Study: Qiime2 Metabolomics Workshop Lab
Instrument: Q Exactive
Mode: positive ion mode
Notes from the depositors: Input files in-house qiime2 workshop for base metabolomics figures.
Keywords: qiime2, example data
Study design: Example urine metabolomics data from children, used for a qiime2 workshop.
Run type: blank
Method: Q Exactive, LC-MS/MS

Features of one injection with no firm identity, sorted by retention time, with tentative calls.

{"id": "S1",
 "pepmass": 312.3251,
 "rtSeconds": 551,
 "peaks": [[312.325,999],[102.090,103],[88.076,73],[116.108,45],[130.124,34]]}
C20H42NO+; most likely C20H41NO as [M+H]+. No structure assigned. Estimated probability 0.89.
Structure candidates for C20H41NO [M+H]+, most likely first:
- Icosanamide, CCCCCCCCCCCCCCCCCCCC(N)=O, p=0.24
- none of these, p=0.76

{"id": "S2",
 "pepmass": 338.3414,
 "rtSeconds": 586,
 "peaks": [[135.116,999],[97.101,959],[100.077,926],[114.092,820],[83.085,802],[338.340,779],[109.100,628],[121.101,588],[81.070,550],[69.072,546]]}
Fragment formulas: 135.116 C10H15+, 100.077 C5H10NO+, 97.101 C7H13+. Tentatively the lipid FA 22:1 amide (C22H43NO, [M+H]+). Estimated probability 0.97.

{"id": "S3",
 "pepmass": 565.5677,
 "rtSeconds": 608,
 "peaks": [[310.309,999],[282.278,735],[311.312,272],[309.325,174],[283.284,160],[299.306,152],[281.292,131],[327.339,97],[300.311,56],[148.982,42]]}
[M+H]+ of C36H72N2O2; probably N-[2-(hexadecanoylamino)ethyl]octadecanamide, CCCCCCCCCCCCCCCCCC(=O)NCCNC(=O)CCCCCCCCCCCCCCC or a near isomer. Class: Fatty Acyls. Estimated probability 0.73.
Structure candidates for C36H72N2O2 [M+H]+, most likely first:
- N-[2-(hexadecanoylamino)ethyl]octadecanamide, CCCCCCCCCCCCCCCCCC(=O)NCCNC(=O)CCCCCCCCCCCCCCC, p=0.73
- none of these, p=0.27

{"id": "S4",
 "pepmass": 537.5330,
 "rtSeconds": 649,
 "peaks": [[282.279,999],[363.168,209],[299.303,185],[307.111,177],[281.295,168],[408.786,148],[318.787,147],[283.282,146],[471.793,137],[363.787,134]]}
Ion formula probably C34H69N2O2+. Much of the strong signal is not assigned to this ion.

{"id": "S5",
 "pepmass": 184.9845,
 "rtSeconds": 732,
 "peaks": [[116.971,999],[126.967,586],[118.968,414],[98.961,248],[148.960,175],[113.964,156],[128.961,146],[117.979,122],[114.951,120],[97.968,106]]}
Likely inorganic or metal-containing ion. Estimated probability 0.80.
